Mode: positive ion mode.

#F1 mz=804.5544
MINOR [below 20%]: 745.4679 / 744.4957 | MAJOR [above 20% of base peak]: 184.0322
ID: Ion formula probably C46H79NO8P+. This scan alone may not settle the call. Retention 992 s.

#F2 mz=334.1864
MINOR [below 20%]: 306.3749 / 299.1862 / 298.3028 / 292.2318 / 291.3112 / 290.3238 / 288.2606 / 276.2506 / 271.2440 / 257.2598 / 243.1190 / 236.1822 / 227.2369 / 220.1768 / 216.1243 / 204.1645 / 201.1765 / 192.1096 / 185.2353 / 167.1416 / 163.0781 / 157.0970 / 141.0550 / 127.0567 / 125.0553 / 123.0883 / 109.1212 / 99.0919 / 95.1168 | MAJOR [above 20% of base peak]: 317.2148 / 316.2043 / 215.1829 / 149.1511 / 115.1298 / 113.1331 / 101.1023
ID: Small ions: 157.0970 C7H13N2O2+, 141.0550 C7H9O3+, 99.0919 C5H11N2+. No formula scored well. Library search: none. Retention 981 s.

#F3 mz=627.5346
MINOR [below 20%]: 395.3165 [C24H43O4+] / 285.2782 / 269.2268 [C20H29+] / 267.2684 [C18H35O+] / 201.1652 / 185.1328 / 175.1487 / 173.1324 / 171.1166 [C13H15+] / 161.1330 [C12H17+] / 159.1168 / 157.1009 [C12H13+] / 147.1171 [C11H15+] / 145.1016 [C11H13+] / 143.0856 / 137.1325 [C10H17+] / 135.1168 [C10H15+] / 133.1012 [C10H13+] / 131.0857 [C10H11+] / 129.0698 [C10H9+] / 123.1168 [C9H15+] / 121.1011 [C9H13+] / 117.0698 [C9H9+] / 111.1168 [C8H15+] / 109.1012 [C8H13+] / 107.0855 [C8H11+] / 105.0697 [C8H9+] / 97.1011 [C7H13+] / 97.0646 / 93.0697 [C7H9+] / 91.0540 [C7H7+] | MAJOR [above 20% of base peak]: 627.5345 [C41H71O4+ precursor] / 341.3054 [C21H41O3+] / 203.1796 [C15H23+] / 119.0855 [C9H11+] / 95.0853 [C7H11+]
ID: Ion formula probably C41H71O4+. Retention 1037 s.

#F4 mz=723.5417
MINOR [below 20%]: 723.5419 [C39H77N2NaO6P+ precursor] / 518.4944 / 500.4830 / 146.9820 [C2H5NaO4P+] | MAJOR [above 20% of base peak]: 664.4684 [C36H68NNaO6P+] / 540.4760 [C34H63NNaO2+]
ID: Tentatively the lipid SM 34:2;O2 (C39H77N2O6P, [M+Na]+). Retention 992 s.

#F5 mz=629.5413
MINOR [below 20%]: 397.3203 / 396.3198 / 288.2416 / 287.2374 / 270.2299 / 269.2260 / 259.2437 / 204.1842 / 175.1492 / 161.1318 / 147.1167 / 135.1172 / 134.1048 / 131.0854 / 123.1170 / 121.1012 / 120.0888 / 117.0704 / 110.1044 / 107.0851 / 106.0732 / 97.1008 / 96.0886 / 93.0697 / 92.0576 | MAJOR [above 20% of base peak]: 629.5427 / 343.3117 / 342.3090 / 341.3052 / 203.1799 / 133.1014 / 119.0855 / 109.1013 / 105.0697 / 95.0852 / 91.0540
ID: Ion formula probably C41H71O4+. Likely class: Glycerolipids. What was isolated is the M+2 isotope of that ion. Retention 1025 s.

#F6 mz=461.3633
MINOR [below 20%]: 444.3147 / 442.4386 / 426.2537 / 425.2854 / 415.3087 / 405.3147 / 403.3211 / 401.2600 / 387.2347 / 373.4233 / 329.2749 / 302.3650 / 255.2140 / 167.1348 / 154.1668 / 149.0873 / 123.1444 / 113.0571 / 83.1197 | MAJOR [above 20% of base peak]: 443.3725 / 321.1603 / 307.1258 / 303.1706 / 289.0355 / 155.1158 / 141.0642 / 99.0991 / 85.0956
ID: Ion formula probably C29H49O4+. This scan alone may not settle the call. Some main peaks are unassigned, so the spectrum may be mixed. Retention 975 s.

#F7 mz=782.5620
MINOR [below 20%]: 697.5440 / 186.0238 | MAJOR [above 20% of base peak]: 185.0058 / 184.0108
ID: Ion formula probably C44H79NO8P+. What was isolated is the M+2 isotope of that ion. Retention 974 s.

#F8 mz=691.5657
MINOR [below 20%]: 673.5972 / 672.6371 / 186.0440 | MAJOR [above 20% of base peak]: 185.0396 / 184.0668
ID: Reads as inorganic or metal-containing ion. This scan alone may not settle the call. Retention 1033 s.

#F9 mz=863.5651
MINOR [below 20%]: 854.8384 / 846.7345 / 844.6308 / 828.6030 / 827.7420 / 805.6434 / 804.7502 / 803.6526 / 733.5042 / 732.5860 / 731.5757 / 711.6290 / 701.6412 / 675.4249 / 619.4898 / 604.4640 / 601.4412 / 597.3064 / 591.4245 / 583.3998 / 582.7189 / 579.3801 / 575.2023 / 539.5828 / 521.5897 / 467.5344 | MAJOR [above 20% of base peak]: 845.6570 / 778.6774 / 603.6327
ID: Ion formula probably C45H84O13P+. This scan alone may not settle the call. Some main peaks are unassigned, so the spectrum may be mixed. Retention 1041 s.

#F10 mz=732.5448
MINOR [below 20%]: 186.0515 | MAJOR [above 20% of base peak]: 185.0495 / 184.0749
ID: Ion formula probably C40H77NO8P+. What was isolated is the M+2 isotope of that ion. Retention 1012 s.

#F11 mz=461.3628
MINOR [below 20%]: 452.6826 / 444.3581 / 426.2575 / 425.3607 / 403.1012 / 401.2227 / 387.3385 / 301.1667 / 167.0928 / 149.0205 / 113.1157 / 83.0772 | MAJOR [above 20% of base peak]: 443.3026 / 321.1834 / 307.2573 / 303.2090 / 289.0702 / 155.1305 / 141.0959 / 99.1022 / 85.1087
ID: Ion formula probably C29H49O4+. This scan alone may not settle the call. Some main peaks are unassigned, so the spectrum may be mixed. Retention 1004 s.

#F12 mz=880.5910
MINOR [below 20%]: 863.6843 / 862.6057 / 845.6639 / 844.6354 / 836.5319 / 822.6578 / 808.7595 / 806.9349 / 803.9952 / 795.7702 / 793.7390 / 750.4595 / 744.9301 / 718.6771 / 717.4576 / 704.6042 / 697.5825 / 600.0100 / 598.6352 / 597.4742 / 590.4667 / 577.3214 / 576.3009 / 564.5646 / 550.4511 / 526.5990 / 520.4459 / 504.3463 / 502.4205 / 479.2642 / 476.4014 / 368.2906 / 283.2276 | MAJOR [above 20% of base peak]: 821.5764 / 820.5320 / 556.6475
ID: Ion formula probably C45H87NO13P+. Retention 1039 s.

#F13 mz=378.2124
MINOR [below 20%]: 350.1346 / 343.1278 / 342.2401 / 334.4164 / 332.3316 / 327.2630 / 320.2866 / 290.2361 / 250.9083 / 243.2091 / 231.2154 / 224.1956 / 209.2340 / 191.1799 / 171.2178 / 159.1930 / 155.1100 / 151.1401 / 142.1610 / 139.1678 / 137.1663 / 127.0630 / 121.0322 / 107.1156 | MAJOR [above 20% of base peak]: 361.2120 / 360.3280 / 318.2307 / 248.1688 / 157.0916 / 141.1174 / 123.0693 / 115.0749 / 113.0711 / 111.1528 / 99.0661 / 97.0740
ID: Small ions: 113.0711 C5H9N2O+, 99.0661 C3H7N4+. No formula scored well. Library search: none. Retention 1013 s.

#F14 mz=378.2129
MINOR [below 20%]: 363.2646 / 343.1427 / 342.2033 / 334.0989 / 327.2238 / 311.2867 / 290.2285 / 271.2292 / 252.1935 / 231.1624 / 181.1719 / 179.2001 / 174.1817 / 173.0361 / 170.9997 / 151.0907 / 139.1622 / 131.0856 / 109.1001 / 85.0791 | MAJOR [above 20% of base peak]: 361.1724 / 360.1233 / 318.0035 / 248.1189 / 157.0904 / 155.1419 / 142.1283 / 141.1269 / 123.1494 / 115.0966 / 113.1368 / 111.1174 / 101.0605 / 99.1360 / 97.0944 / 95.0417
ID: Ion formula probably C17H32NO8+. This scan alone may not settle the call. Retention 977 s.

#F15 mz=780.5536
MINOR [below 20%]: 719.5776 / 597.5607 / 596.5460 | MAJOR [above 20% of base peak]: 721.5192 [C42H74O7P+] / 720.5464 [C43H77O6P+•] / 184.0385 [C11H6NO2+]
ID: Likely the lipid PC 36:5 (C44H78NO8P, [M+H]+). Retention 1036 s.

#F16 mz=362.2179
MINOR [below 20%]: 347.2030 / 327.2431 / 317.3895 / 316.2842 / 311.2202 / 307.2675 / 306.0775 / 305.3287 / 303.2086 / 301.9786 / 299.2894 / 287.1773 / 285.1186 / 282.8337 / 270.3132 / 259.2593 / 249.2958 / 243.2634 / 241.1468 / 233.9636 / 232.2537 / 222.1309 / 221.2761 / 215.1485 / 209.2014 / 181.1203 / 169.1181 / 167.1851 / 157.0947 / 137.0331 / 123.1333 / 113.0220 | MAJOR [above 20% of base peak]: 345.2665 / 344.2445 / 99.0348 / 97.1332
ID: Composition C17H32NO7+; not identified further. This scan alone may not settle the call. Some main peaks are unassigned, so the spectrum may be mixed. Retention 990 s.

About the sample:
Organism: Homo sapiens
Mass spectrometer: LTQ Velos ETD
This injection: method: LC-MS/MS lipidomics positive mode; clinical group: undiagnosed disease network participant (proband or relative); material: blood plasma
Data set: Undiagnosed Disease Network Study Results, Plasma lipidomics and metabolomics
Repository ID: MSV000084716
